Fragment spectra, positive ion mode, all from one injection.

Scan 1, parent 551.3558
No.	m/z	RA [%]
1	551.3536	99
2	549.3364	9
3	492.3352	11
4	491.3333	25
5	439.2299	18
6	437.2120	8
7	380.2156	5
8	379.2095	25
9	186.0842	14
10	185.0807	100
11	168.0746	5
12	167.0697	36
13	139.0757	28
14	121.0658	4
C29H52NaO8+; most likely C29H52O8 as [M+Na]+. No structure assigned. Retention 8.1 min.
Peak formulas, by exact mass: 551.3536 C29H52NaO8+ precursor | 491.3333 C27H48NaO6+ loss of C2H4O2 | 439.2299 C21H36NaO8+ loss of C8H16 | 437.2120 C21H34NaO8+ loss of C8H18 | 379.2095 C19H32NaO6+ loss of C10H20O2 | 185.0807 C9H13O4+ | 167.0697 C9H11O3+ | 139.0757 C8H11O2+

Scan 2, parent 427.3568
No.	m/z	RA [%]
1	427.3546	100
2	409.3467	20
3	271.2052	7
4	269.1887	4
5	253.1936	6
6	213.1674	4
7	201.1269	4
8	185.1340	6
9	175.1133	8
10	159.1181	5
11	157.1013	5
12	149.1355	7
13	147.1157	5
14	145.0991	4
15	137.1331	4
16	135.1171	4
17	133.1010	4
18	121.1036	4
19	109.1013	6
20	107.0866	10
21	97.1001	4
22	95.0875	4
C29H47O2+; most likely C29H46O2 as [M+H]+. No structure assigned. Retention 8.4 min.

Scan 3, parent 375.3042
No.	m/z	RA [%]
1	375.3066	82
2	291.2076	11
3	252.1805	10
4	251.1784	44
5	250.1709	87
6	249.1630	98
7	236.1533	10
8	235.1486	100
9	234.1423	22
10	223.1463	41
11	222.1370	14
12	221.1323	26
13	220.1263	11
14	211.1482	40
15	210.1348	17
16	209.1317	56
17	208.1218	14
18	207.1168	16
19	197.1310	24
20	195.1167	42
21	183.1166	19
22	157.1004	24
Tentative composition C28H39+. A better scan would help confirm this. Retention 7.9 min.
Peak formulas, by exact mass: 375.3066 C28H39+ precursor | 251.1784 C19H23+ loss of C9H16 | 250.1709 C19H22+• | 249.1630 C19H21+ loss of C9H18 | 235.1486 C18H19+ loss of C10H20 | 221.1323 C17H17+ loss of C11H22 | 211.1482 C16H19+ loss of C12H20 | 209.1317 C16H17+ loss of C12H22 | 207.1168 C16H15+ loss of C12H24 | 195.1167 C15H15+ loss of C13H24 | 183.1166 C14H15+ loss of C14H24 | 157.1004 C12H13+

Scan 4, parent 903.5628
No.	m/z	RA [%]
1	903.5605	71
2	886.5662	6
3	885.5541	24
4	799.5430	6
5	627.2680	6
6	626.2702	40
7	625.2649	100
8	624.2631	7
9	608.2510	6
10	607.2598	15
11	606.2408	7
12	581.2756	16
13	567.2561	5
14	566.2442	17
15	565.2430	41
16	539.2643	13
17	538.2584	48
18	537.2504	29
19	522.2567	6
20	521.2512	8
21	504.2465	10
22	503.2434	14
Tentative composition C55H75N4O7+. A better scan would help confirm this. Retention 7.9 min.
Peak formulas, by exact mass: 903.5605 C55H75N4O7+ precursor | 885.5541 C55H73N4O6+ loss of H2O | 799.5430 C53H71N2O4+ loss of C2H4N2O3 | 625.2649 C35H37N4O7+ | 581.2756 C34H37N4O5+ | 565.2430 C33H33N4O5+ | 538.2584 C34H36NO5+ | 537.2504 C32H33N4O4+ | 522.2567 C29H36N3O6+ | 521.2512 C31H37O7+ | 504.2465 C29H34N3O5+
Structure candidates for C55H74N4O7 [M+H]+, most likely first: C=Cc1c(C)c2cc3nc(c4c5nc(cc6[nH]c(cc1[nH]2)c(C)c6CC)C(C)=C5C(=O)OC4(O)C(=O)OC)C(CCC(=O)OCC=C(C)CCCC(C)CCCC(C)CCCC(C)C)C3C, p=10% | C=Cc1c(C)c2cc3nc(c4c5nc(cc6[nH]c(cc1[nH]2)c(C)c6CC)C(C)=C5C1(O)OOC41C(=O)OC)C(CCC(=O)OCC=C(C)CCCC(C)CCCC(C)CCCC(C)C)C3C, p=5% | none of these, p=85%

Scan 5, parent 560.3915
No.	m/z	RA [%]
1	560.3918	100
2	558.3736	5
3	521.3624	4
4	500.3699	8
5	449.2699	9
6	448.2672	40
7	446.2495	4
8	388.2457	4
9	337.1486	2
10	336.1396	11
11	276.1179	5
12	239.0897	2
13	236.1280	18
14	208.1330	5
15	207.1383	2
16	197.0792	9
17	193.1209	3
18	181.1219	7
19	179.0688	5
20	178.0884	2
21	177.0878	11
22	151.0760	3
C31H55NNaO6+; most likely C31H55NO6 as [M+Na]+. No structure assigned. A better scan would help confirm this. Retention 8.2 min.
Peak formulas, by exact mass: 560.3918 C31H55NNaO6+ precursor | 500.3699 C29H51NNaO4+ loss of C2H4O2 | 448.2672 C23H39NNaO6+ loss of C8H16 | 446.2495 C23H37NNaO6+ loss of C8H18 | 388.2457 C21H35NNaO4+ loss of C10H20O2 | 239.0897 C10H16NaO5+ | 236.1280 C13H18NO3+ | 208.1330 C12H18NO2+ | 207.1383 C13H19O2+ | 197.0792 C8H14NaO4+ | 181.1219 C11H17O2+ | 177.0878 C9H14NaO2+ | 151.0760 C9H11O2+

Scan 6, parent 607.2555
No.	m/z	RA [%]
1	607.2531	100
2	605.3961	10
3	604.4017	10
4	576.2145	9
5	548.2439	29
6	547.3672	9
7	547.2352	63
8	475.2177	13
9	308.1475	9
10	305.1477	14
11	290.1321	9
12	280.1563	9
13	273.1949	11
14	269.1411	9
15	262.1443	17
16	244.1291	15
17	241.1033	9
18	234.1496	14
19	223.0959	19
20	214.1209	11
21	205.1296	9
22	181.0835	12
Tentative composition C35H35N4O6+. A better scan would help confirm this. Retention 7.9 min.
Peak formulas, by exact mass: 607.2531 C35H35N4O6+ precursor | 576.2145 C34H30N3O6+ loss of CH5N | 547.2352 C33H31N4O4+ loss of C2H4O2 | 280.1563 C18H20N2O+• | 273.1949 C17H25N2O+ | 269.1411 C17H19NO2+• | 262.1443 C15H20NO3+ | 244.1291 C10H18N3O4+ | 234.1496 C14H20NO2+ | 223.0959 C12H15O4+ | 214.1209 C12H14N4+• | 205.1296 C7H17N4O3+ | 181.0835 C8H11N3O2+•

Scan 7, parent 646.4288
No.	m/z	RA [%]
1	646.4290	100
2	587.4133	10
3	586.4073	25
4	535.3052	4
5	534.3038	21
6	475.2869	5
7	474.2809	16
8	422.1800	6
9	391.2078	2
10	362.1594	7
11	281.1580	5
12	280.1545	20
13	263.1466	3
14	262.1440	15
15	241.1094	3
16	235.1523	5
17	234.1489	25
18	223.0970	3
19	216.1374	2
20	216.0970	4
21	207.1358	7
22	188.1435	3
C35H61NNaO8+; most likely C35H61NO8 as [M+Na]+. No structure assigned. A better scan would help confirm this. Retention 8.2 min.
Peak formulas, by exact mass: 646.4290 C35H61NNaO8+ precursor | 586.4073 C33H57NNaO6+ loss of C2H4O2 | 534.3038 C27H45NNaO8+ loss of C8H16 | 474.2809 C25H41NNaO6+ loss of C10H20O2 | 422.1800 C19H29NNaO8+ | 391.2078 C20H32NaO6+ | 280.1545 C15H22NO4+ | 262.1440 C15H20NO3+ | 241.1094 C15H15NO2+• | 234.1489 C14H20NO2+ | 223.0970 C12H15O4+ | 216.1374 C14H18NO+ | 207.1358 C11H20NaO2+ | 188.1435 C13H18N+

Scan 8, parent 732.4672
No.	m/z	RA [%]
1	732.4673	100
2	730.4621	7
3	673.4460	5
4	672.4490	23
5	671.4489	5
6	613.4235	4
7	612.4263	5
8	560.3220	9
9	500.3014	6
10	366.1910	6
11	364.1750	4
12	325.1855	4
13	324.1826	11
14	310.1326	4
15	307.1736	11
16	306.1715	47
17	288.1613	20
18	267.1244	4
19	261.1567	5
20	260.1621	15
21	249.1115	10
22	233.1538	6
Neutral losses: C2H4O2 to 672.4490. Formula: undetermined. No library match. Retention 8.3 min.

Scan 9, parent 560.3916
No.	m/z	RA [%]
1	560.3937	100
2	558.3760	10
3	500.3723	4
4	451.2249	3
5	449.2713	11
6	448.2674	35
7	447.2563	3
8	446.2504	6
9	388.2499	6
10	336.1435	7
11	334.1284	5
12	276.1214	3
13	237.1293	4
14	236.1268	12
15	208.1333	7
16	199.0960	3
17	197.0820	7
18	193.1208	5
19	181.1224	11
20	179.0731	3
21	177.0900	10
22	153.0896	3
C31H55NNaO6+; most likely C31H55NO6 as [M+Na]+. No structure assigned. A better scan would help confirm this. Retention 8.3 min.
Peak formulas, by exact mass: 560.3937 C31H55NNaO6+ precursor | 448.2674 C23H39NNaO6+ loss of C8H16 | 446.2504 C23H37NNaO6+ loss of C8H18 | 208.1333 C12H18NO2+ | 199.0960 C10H15O4+ | 181.1224 C11H17O2+ | 177.0900 C11H13O2+

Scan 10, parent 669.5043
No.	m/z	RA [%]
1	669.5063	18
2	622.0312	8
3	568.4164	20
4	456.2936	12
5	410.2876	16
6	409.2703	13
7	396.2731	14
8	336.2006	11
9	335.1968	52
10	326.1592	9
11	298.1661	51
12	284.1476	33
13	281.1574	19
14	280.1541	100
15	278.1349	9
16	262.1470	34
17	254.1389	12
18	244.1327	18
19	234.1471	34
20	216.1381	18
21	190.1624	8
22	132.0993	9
Formula candidates: C37H69N2O8+ (score 0.39, explains 84%). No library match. Retention 8.3 min.

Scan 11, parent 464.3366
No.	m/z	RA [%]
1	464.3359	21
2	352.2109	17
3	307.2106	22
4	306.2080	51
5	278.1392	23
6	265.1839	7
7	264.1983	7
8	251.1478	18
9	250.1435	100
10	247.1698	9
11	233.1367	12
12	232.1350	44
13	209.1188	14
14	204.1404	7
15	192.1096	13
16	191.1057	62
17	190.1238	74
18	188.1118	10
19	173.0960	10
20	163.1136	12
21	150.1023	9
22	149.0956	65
Tentative composition C27H46NO5+. A better scan would help confirm this. Retention 7.8 min.
Peak formulas, by exact mass: 464.3359 C27H46NO5+ precursor | 352.2109 C19H30NO5+ loss of C8H16 | 278.1392 C15H20NO4+ loss of C12H26O | 250.1435 C14H20NO3+ | 247.1698 C16H23O2+ | 209.1188 C15H15N+• | 191.1057 C12H15O2+ | 173.0960 C12H13O+ | 149.0956 C10H13O+

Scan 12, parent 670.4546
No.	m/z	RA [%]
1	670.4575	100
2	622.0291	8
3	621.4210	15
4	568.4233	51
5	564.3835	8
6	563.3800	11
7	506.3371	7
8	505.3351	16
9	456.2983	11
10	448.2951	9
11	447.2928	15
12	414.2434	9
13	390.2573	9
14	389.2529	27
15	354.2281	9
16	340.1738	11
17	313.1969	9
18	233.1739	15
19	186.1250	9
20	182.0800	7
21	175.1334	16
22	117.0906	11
Formula: undetermined. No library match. Retention 8.0 min.

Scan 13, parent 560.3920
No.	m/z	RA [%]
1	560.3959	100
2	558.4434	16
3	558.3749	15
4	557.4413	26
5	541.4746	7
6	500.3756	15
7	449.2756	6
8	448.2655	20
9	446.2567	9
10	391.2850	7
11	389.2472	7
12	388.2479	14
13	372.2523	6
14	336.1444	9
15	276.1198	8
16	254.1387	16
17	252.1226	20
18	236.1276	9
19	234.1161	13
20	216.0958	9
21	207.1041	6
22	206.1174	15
Formula: undetermined. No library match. Retention 8.4 min.

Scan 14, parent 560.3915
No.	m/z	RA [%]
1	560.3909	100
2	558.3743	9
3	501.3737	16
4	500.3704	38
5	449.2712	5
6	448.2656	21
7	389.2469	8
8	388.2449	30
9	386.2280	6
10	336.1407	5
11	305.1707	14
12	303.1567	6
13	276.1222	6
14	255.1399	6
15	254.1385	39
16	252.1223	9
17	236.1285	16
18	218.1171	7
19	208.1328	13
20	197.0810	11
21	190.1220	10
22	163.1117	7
C31H55NNaO6+; most likely C31H55NO6 as [M+Na]+. No structure assigned. Retention 8.3 min.
Peak formulas, by exact mass: 560.3909 C31H55NNaO6+ precursor | 500.3704 C29H51NNaO4+ loss of C2H4O2 | 448.2656 C23H39NNaO6+ loss of C8H16 | 388.2449 C21H35NNaO4+ loss of C10H20O2 | 386.2280 C21H33NNaO4+ loss of C10H22O2 | 336.1407 C15H23NNaO6+ | 305.1707 C16H26NaO4+ | 303.1567 C16H24NaO4+ | 276.1222 C15H18NO4+ | 254.1385 C13H20NO4+ | 252.1223 C13H18NO4+ | 236.1285 C13H18NO3+ | 218.1171 C13H16NO2+ | 208.1328 C12H18NO2+ | 197.0810 C10H13O4+ | 190.1220 C12H16NO+ | 163.1117 C11H15O+

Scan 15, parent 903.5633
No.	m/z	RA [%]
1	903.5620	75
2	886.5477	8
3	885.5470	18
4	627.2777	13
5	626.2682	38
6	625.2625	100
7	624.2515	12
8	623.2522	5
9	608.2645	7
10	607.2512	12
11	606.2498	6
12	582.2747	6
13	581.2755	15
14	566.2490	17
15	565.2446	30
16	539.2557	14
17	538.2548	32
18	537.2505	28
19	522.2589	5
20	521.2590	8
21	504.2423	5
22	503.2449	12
Tentative composition C55H75N4O7+. A better scan would help confirm this. Retention 7.9 min.
Peak formulas, by exact mass: 903.5620 C55H75N4O7+ precursor | 885.5470 C55H73N4O6+ loss of H2O | 627.2777 C35H39N4O7+ | 625.2625 C35H37N4O7+ | 623.2522 C35H35N4O7+ | 608.2645 C37H38NO7+ | 606.2498 C37H36NO7+ | 581.2755 C34H37N4O5+ | 566.2490 C33H34N4O5+• | 565.2446 C33H33N4O5+ | 538.2548 C29H36N3O7+ | 537.2505 C32H33N4O4+ | 522.2589 C29H36N3O6+
Structure candidates for C55H74N4O7 [M+H]+, most likely first: C=Cc1c(C)c2cc3nc(c4c5nc(cc6[nH]c(cc1[nH]2)c(C)c6CC)C(C)=C5C(=O)OC4(O)C(=O)OC)C(CCC(=O)OCC=C(C)CCCC(C)CCCC(C)CCCC(C)C)C3C, p=10% | C=Cc1c(C)c2cc3nc(c4c5nc(cc6[nH]c(cc1[nH]2)c(C)c6CC)C(C)=C5C1(O)OOC41C(=O)OC)C(CCC(=O)OCC=C(C)CCCC(C)CCCC(C)CCCC(C)C)C3C, p=5% | none of these, p=85%

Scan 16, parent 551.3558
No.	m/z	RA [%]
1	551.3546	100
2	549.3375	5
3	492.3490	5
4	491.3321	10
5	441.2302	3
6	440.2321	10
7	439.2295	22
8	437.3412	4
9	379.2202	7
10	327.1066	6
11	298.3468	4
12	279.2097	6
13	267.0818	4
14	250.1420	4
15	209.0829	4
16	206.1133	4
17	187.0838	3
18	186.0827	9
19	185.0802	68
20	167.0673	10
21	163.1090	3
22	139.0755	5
C29H52NaO8+; most likely C29H52O8 as [M+Na]+. No structure assigned. A better scan would help confirm this. Retention 8.0 min.
Peak formulas, by exact mass: 551.3546 C29H52NaO8+ precursor | 491.3321 C27H48NaO6+ loss of C2H4O2 | 439.2295 C21H36NaO8+ loss of C8H16 | 279.2097 C21H27+ | 185.0802 C9H13O4+ | 167.0673 C7H12NaO3+ | 163.1090 C9H16NaO+ | 139.0755 C8H11O2+

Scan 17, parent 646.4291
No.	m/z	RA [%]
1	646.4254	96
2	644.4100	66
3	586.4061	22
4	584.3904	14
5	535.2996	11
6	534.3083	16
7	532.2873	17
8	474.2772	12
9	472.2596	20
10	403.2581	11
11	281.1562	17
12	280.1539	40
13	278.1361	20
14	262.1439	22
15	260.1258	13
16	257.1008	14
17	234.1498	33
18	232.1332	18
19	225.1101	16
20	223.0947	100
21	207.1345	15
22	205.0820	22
C35H61NNaO8+; most likely C35H61NO8 as [M+Na]+. No structure assigned. A better scan would help confirm this. Retention 8.3 min.
Peak formulas, by exact mass: 646.4254 C35H61NNaO8+ precursor | 586.4061 C33H57NNaO6+ loss of C2H4O2 | 584.3904 C33H55NNaO6+ loss of C2H6O2 | 532.2873 C27H43NNaO8+ loss of C8H18 | 280.1539 C15H22NO4+ | 278.1361 C13H21NNaO4+ | 262.1439 C15H20NO3+ | 260.1258 C13H19NNaO3+ | 257.1008 C12H17O6+ | 234.1498 C14H20NO2+ | 232.1332 C14H18NO2+ | 225.1101 C10H18NaO4+ | 223.0947 C10H16NaO4+ | 207.1345 C11H20NaO2+

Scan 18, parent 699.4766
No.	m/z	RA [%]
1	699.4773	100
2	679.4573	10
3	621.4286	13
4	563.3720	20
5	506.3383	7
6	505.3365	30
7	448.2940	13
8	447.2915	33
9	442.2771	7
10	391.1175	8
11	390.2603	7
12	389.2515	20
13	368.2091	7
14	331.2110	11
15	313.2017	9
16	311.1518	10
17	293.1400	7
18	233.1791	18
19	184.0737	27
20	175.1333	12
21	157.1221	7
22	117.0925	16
Neutral losses: C6H6 to 621.4286. By mass alone: 157.1221 C9H17O2+. Formula: undetermined. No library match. Retention 8.2 min.

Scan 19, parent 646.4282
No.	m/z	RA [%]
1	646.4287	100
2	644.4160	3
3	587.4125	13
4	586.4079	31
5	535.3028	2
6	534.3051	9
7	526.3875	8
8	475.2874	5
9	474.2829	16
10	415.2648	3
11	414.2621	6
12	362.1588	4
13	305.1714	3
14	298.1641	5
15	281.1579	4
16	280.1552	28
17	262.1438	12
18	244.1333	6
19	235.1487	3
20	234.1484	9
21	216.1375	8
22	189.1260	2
Tentative composition C35H61NNaO8+. Retention 8.3 min.
Peak formulas, by exact mass: 646.4287 C35H61NNaO8+ precursor | 586.4079 C33H57NNaO6+ loss of C2H4O2 | 534.3051 C27H45NNaO8+ loss of C8H16 | 474.2829 C25H41NNaO6+ loss of C10H20O2 | 414.2621 C23H37NNaO4+ | 362.1588 C17H25NNaO6+ | 305.1714 C16H26NaO4+ | 298.1641 C15H24NO5+ | 280.1552 C15H22NO4+ | 262.1438 C15H20NO3+ | 244.1333 C15H18NO2+ | 235.1487 C18H19+ | 234.1484 C14H20NO2+ | 216.1375 C14H18NO+

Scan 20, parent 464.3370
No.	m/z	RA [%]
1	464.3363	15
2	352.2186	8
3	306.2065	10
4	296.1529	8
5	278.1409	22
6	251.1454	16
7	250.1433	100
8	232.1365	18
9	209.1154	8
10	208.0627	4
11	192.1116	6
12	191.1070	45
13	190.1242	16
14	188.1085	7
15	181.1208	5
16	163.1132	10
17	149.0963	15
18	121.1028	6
Tentative composition C27H46NO5+. A better scan would help confirm this. Retention 7.9 min.
Peak formulas, by exact mass: 464.3363 C27H46NO5+ precursor | 306.2065 C18H28NO3+ loss of C9H18O2 | 250.1433 C14H20NO3+ | 191.1070 C12H15O2+ | 149.0963 C10H13O+

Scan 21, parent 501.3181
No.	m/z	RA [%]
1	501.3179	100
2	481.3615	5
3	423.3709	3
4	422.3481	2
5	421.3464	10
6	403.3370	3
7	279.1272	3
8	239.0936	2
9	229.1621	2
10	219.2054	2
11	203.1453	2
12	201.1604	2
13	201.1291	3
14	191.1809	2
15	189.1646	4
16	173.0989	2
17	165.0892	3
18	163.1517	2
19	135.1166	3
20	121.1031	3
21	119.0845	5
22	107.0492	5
By mass alone: 135.1166 C10H15+, 107.0492 C7H7O+. Formula: undetermined. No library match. Retention 8.1 min.

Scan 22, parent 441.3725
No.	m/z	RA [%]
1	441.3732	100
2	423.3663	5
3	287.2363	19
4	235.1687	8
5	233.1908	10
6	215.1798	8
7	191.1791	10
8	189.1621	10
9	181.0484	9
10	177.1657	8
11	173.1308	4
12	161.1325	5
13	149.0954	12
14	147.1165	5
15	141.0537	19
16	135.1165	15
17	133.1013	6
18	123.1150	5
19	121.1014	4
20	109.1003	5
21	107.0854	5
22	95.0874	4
[M+H]+ of C30H48O2, probably 11-oxo-alpha-amyrin, CC1CCC2(C)CCC3(C)C(=CC(=O)C4C5(C)CCC(O)C(C)(C)C5CCC43C)C2C1C. Retention 8.2 min.
Peak formulas, by exact mass: 441.3732 C30H49O2+ precursor | 287.2363 C20H31O+ loss of C10H18O | 235.1687 C15H23O2+ | 233.1908 C16H25O+ | 215.1798 C16H23+ | 191.1791 C14H23+ | 161.1325 C12H17+ | 149.0954 C10H13O+ | 147.1165 C11H15+ | 135.1165 C10H15+ | 133.1013 C10H13+ | 121.1014 C9H13+ | 109.1003 C8H13+ | 107.0854 C8H11+
Structure candidates for C30H48O2 [M+H]+, most likely first: 11-oxo-alpha-amyrin, CC1CCC2(C)CCC3(C)C(=CC(=O)C4C5(C)CCC(O)C(C)(C)C5CCC43C)C2C1C, p=70% | 11-oxo-beta-amyrin, CC1(C)CCC2(C)CCC3(C)C(=CC(=O)C4C5(C)CCC(O)C(C)(C)C5CCC43C)C2C1, p=16% | none of these, p=14%

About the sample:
Organism or sample type: Atta texana
Mass spectrometer: maXis
Sample: material: fungus garden; setting: fungus garden layer D; extract: dichloromethane-methanol (2:1); method: C18 reversed phase LC, maXis Q-TOF, ESI positive
Study: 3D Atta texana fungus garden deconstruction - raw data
